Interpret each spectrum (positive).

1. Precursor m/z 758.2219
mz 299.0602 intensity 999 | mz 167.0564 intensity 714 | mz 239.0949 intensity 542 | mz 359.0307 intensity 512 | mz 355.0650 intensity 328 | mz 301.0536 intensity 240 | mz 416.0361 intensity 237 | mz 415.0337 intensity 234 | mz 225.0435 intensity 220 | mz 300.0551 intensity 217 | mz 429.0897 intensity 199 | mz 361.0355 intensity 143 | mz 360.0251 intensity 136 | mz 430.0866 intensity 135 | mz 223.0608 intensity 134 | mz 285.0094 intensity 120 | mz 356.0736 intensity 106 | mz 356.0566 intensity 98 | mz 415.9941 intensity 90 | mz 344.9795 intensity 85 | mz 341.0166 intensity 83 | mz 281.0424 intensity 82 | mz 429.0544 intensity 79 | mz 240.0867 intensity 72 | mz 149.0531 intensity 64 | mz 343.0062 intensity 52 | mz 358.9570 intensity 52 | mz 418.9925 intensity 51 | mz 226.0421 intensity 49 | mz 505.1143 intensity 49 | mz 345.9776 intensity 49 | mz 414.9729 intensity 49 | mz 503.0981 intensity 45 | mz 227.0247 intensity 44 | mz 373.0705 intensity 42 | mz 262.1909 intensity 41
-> Reads as siloxane background ion. tR 6 s.

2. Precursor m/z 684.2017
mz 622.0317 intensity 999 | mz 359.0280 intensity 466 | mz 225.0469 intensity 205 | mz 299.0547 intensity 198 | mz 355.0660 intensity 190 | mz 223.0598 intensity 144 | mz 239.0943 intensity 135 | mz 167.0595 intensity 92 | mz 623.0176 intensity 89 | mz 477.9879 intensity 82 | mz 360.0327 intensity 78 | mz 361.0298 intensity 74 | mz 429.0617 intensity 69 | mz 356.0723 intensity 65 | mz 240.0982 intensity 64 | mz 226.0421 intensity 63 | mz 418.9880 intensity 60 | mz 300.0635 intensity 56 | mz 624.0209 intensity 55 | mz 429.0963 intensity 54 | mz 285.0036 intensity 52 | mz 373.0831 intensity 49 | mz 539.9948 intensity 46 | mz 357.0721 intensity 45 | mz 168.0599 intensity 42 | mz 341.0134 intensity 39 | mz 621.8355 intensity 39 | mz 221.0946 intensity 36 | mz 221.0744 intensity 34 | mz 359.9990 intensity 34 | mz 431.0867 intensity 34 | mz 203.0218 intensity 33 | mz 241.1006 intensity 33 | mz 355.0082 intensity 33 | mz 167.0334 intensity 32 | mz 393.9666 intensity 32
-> Reads as siloxane background ion. A better scan would help confirm this. tR 37 s.

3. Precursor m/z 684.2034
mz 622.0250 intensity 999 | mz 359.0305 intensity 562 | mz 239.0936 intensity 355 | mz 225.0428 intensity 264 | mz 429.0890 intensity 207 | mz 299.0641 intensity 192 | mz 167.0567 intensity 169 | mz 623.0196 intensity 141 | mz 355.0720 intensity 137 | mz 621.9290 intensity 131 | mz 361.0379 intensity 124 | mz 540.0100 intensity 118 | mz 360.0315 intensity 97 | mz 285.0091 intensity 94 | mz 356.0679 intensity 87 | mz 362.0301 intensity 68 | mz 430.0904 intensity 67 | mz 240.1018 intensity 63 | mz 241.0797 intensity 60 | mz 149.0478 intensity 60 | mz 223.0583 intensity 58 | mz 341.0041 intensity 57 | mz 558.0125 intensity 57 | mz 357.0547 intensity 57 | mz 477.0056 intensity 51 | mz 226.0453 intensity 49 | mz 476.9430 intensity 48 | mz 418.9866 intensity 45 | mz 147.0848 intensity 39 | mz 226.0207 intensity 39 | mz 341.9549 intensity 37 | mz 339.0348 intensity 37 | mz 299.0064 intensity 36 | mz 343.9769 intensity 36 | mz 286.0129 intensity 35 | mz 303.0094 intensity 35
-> Reads as siloxane background ion. A better scan would help confirm this. tR 39 s.

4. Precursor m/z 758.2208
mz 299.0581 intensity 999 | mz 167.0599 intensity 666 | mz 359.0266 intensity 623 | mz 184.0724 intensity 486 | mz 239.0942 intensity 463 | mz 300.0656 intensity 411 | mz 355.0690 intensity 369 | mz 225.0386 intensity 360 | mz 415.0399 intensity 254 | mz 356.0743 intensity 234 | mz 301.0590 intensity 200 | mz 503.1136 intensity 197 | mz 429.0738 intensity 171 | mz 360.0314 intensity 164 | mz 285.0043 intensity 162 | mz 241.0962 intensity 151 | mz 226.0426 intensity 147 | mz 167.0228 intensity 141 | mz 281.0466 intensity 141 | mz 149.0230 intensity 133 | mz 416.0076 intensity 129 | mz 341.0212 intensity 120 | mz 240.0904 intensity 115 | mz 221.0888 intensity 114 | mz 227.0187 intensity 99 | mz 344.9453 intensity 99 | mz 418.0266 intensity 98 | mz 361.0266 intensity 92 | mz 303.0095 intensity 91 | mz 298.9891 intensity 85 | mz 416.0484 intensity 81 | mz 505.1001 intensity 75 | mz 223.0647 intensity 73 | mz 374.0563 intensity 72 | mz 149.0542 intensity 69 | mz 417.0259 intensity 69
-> Reads as siloxane background ion. tR 70 s.

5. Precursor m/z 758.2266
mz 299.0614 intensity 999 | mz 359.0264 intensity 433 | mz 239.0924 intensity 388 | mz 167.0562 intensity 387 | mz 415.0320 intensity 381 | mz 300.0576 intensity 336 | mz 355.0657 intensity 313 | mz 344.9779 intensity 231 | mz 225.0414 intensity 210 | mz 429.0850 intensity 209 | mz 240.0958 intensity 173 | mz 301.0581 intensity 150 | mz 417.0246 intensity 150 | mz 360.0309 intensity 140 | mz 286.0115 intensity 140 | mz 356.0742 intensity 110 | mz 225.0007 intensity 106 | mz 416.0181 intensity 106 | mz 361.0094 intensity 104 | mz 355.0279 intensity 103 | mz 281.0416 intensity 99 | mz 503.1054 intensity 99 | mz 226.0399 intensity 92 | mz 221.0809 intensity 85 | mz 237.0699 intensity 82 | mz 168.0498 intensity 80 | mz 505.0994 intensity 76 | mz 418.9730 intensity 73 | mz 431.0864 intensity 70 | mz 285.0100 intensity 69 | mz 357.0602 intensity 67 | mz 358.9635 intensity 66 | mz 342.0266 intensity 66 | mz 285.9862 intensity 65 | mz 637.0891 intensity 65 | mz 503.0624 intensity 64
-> Reads as siloxane background ion. tR 103 s.

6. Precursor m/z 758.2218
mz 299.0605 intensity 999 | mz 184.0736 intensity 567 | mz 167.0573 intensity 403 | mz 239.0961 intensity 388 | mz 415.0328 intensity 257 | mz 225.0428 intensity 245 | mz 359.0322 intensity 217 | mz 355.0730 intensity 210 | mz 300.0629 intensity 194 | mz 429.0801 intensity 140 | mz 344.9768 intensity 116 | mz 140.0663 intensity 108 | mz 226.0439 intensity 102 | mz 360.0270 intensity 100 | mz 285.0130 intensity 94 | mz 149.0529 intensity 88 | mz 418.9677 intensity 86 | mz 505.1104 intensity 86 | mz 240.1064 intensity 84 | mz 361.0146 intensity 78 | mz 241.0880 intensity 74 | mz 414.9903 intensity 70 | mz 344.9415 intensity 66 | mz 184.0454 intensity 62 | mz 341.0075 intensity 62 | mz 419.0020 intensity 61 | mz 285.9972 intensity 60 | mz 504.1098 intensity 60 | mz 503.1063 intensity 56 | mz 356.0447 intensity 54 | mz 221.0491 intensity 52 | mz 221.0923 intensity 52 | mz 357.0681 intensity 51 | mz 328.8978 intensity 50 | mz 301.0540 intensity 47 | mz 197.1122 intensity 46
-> Reads as siloxane background ion. tR 203 s.

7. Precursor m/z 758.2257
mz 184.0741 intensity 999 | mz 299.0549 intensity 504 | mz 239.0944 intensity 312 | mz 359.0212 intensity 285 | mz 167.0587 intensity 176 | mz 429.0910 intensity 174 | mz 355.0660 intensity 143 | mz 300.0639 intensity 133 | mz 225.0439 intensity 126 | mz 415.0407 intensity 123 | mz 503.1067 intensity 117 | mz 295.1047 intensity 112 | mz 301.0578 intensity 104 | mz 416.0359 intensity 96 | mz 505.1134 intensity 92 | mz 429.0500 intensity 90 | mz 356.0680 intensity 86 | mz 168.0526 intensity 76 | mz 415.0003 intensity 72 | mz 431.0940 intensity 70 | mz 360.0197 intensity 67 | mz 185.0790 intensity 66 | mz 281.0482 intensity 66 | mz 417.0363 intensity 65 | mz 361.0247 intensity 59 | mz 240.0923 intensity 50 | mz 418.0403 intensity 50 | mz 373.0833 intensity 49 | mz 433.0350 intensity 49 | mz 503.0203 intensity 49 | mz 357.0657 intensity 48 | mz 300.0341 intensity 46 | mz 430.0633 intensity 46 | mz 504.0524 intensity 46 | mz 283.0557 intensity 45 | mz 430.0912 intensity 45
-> Reads as siloxane background ion. tR 218 s.

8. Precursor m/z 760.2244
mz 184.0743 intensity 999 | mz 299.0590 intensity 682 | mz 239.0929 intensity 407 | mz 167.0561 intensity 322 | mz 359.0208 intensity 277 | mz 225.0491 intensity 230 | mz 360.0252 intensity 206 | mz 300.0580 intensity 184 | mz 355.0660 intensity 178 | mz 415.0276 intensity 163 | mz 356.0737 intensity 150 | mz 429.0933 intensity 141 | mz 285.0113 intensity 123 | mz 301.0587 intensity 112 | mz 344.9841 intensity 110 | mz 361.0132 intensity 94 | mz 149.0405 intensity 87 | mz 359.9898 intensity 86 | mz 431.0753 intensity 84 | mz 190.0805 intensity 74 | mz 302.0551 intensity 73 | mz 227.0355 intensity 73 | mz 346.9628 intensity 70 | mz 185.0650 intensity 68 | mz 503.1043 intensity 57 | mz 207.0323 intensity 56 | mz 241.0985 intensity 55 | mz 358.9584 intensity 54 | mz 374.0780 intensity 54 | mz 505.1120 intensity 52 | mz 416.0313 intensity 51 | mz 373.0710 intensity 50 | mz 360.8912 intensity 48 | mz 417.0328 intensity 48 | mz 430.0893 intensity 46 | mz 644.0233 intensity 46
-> Reads as siloxane background ion. tR 218 s.

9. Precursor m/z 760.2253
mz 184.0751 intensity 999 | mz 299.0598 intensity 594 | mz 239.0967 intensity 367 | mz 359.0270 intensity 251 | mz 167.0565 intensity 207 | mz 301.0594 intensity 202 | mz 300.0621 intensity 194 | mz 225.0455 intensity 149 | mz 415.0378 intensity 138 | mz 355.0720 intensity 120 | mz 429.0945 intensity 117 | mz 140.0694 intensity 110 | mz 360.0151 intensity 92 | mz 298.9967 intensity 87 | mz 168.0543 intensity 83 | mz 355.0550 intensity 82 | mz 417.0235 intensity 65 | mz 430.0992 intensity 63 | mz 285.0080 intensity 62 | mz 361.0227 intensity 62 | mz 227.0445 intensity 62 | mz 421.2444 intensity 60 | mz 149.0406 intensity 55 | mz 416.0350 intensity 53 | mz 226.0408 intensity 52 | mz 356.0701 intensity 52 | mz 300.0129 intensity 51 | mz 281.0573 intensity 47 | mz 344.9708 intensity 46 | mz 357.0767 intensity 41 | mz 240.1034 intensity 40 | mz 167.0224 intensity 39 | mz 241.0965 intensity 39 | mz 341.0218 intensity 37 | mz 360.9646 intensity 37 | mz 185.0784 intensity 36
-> Reads as siloxane background ion. tR 221 s.

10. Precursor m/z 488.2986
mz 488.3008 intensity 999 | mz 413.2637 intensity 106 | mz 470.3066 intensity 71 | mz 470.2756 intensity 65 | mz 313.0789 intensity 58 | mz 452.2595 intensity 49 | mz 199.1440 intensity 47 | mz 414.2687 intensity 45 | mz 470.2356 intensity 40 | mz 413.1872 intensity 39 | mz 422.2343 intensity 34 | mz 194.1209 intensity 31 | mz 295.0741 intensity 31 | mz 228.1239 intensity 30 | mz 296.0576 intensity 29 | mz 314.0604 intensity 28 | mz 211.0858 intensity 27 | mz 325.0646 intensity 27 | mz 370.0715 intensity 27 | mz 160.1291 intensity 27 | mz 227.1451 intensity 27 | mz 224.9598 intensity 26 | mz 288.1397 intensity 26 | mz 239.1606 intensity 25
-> Composition C26H43NNaO6+; not identified further. A better scan would help confirm this. tR 243 s.

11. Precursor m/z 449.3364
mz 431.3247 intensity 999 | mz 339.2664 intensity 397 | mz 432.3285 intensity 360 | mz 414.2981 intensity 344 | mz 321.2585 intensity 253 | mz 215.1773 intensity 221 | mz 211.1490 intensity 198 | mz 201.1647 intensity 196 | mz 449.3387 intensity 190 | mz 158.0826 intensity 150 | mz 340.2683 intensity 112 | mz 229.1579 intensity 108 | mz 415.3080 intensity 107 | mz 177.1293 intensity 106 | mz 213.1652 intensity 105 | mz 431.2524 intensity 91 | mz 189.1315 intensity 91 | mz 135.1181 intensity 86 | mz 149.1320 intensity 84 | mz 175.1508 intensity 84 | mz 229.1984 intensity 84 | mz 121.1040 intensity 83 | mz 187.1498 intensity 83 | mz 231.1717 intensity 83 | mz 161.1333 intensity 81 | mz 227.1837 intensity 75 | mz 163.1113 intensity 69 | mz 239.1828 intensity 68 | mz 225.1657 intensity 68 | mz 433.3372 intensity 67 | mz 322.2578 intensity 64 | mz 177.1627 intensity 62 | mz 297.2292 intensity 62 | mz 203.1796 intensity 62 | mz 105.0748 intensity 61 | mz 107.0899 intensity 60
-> C26H45N2O4+; most likely C26H44N2O4 as [M+H]+. No structure assigned. Likely class: Steroids and steroid derivatives. tR 252 s.
Peak formulas, by exact mass: 149.1320: C11H17+; 158.0826: C10H10N2+•; 161.1333: C12H17+; 163.1113: C11H15O+; 177.1627: C13H21+; 201.1647: C15H21+; 203.1796: C15H23+; 211.1490: C16H19+; 229.1579: C16H21O+; 321.2585: C24H33+ (loss of C2H12N2O4); 339.2664: C24H35O+ (loss of C2H10N2O3); 414.2981: C26H40NO3+ (loss of H2O + NH3); 415.3080: C26H41NO3+•; 431.3247: C26H43N2O3+ (loss of H2O); 449.3387: C26H45N2O4+ precursor
Candidates for C26H44N2O4 [M+H]+, with the chance of each: CC(CCC(=O)NCC(=O)O)C1CCC2C3CCC4CC(N)CCC4(C)C3CC(O)C12C (in silico): 0.10; CC(CCC(=O)NCC(=O)O)C1CCC2C3C(O)CC4CC(N)CCC4(C)C3CCC12C (in silico): 0.08; something else: 0.82

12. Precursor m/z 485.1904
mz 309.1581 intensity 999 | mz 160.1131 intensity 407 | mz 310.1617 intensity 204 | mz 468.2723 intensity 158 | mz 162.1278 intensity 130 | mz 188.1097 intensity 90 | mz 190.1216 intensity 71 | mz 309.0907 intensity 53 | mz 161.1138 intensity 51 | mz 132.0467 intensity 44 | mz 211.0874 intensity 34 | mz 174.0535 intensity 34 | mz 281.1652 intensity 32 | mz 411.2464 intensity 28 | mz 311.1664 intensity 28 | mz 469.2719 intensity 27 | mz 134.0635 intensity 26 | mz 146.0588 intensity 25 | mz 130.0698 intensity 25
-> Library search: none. Formula: undetermined. Neutral losses: C6H8O6 to 309.1581. Low-mass fragments fit 162.1278 C11H16N+. tR 270 s.

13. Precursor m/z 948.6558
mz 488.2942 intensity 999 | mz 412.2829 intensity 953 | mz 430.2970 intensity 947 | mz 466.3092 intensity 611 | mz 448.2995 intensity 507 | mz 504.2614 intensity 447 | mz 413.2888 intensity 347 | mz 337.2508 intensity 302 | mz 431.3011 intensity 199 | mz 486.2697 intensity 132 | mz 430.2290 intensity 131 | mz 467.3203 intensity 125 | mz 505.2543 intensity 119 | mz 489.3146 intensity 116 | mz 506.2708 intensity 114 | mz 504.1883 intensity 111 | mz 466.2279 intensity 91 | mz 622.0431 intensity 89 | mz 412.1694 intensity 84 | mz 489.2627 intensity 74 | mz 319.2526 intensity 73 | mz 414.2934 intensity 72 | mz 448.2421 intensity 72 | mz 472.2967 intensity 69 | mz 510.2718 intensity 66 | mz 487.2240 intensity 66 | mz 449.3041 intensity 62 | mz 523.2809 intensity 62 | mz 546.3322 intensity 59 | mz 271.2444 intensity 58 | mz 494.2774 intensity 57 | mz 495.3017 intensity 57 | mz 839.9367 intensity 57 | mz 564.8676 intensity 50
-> Tentative composition C52H90N3O12+. Another ion of the same compound would help confirm this. tR 275 s.
Peak formulas, by exact mass: 337.2508: C24H33O+; 412.2829: C26H38NO3+; 448.2421: C23H34N3O6+; 467.3203: C23H47O9+; 486.2697: C24H40NO9+

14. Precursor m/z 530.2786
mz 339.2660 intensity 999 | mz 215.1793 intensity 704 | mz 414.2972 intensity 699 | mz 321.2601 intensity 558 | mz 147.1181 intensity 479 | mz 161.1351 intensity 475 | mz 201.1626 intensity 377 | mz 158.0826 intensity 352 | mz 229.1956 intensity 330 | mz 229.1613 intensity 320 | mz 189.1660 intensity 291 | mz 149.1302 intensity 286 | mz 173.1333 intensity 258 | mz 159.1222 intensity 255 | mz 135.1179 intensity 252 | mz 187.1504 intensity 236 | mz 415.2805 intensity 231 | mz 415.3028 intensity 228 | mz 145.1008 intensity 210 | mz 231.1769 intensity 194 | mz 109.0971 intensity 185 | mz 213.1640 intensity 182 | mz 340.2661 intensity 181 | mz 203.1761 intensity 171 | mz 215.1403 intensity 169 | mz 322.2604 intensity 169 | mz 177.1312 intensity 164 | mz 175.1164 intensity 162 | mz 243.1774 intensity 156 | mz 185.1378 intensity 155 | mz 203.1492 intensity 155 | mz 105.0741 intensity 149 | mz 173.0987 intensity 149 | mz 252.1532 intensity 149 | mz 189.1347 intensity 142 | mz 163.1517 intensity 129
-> Tentatively glycodeoxycholic acid 3-sulfate, CC(CCC(=O)NCC(=O)O)C1CCC2C3CCC4CC(OS(=O)(=O)O)CCC4(C)C3CC(O)C12C (C26H43NO8S, [M+H]+). Likely class: Steroids and steroid derivatives. tR 278 s.
Peak formulas, by exact mass: 105.0741: C5H13S+; 145.1008: C11H13+; 161.1351: C9H21S+; 173.0987: C9H17OS+; 173.1333: C13H17+; 177.1312: C9H21OS+; 187.1504: C11H23S+; 189.1660: C11H25S+; 201.1626: C15H21+; 213.1640: C16H21+; 215.1793: C16H23+; 229.1613: C13H25OS+; 229.1956: C17H25+; 231.1769: C13H27OS+; 243.1774: C14H27OS+; 252.1532: C15H24OS+•; 321.2601: C21H37S+; 322.2604: C16H36NO5+; 339.2660: C24H35O+ (loss of C2H9NO7S); 340.2661: C20H38NOS+ (loss of C6H6O7)
Candidates for C26H43NO8S [M+H]+, with the chance of each: glycodeoxycholic acid 3-sulfate, CC(CCC(=O)NCC(=O)O)C1CCC2C3CCC4CC(OS(=O)(=O)O)CCC4(C)C3CC(O)C12C: 0.53; CC(CCC(=O)NCC(=O)O)C1CCC2C3C(O)CC4CC(OS(=O)(=O)O)CCC4(C)C3CCC12C: 0.09; glycochenodeoxycholic acid 7-sulfate, CC(CCC(=O)NCC(=O)O)C1CCC2C3C(OS(=O)(=O)O)CC4CC(O)CCC4(C)C3CCC12C: 0.05; something else: 0.33

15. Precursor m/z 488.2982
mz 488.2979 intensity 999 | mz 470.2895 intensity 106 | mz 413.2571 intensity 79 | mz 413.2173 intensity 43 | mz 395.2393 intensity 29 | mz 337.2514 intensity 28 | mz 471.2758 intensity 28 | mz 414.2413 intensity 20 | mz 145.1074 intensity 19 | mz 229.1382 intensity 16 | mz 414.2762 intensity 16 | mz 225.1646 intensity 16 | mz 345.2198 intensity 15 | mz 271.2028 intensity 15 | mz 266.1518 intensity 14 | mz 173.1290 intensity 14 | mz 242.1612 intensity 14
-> [M+Na]+ of C26H43NO6; probably glycocholic acid, CC(CCC(=O)NCC(=O)O)C1CCC2C3C(O)CC4CC(O)CCC4(C)C3CC(O)C12C or a near isomer. Likely class: Steroids and steroid derivatives. A better scan would help confirm this. tR 278 s.
Peak formulas, by exact mass: 225.1646: C17H21+; 271.2028: C17H28NaO+; 395.2393: C20H36NaO6+ (loss of C6H7N); 470.2895: C26H41NNaO5+ (loss of H2O); 488.2979: C26H43NNaO6+ precursor
Candidates for C26H43NO6 [M+Na]+, with the chance of each: glycocholic acid, CC(CCC(=O)NCC(=O)O)C1CCC2C3C(O)CC4CC(O)CCC4(C)C3CC(O)C12C: 0.27; CC(CCC(=O)NCC(=O)O)C1CCC2C3(O)CCC4CC(O)CCC4(C)C3CC(O)C12C: 0.08; CC(CCC(=O)NCC(=O)O)C1CCC2C3CC(O)C4CC(O)CCC4(C)C3CC(O)C12C: 0.05; something else: 0.60

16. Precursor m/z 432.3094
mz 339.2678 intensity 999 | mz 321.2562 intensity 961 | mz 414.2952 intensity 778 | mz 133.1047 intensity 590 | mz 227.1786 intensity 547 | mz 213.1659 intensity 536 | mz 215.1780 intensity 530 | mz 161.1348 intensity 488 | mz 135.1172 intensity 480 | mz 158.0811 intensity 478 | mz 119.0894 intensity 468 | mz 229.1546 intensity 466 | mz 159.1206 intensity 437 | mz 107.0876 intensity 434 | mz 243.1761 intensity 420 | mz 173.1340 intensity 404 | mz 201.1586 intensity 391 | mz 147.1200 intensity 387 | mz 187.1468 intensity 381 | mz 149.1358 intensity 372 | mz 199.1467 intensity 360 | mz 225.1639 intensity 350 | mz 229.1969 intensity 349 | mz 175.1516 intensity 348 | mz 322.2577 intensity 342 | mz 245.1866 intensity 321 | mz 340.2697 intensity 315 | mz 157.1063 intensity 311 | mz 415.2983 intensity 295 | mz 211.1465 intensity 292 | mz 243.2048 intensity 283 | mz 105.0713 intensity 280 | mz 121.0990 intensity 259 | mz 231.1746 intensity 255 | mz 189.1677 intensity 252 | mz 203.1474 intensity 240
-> Composition C26H42NO4+; not identified further. Much of the strong signal is not assigned to this ion. tR 281 s.

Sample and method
Source given for the study: animalia
Acquired on: maXis
Preparation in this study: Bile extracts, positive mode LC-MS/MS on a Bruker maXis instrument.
Sample metadata: material: bile; method: positive mode LC-MS/MS, maXis
Study: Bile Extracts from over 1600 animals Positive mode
Tags: Bile Acids, Animals, Bile Salts
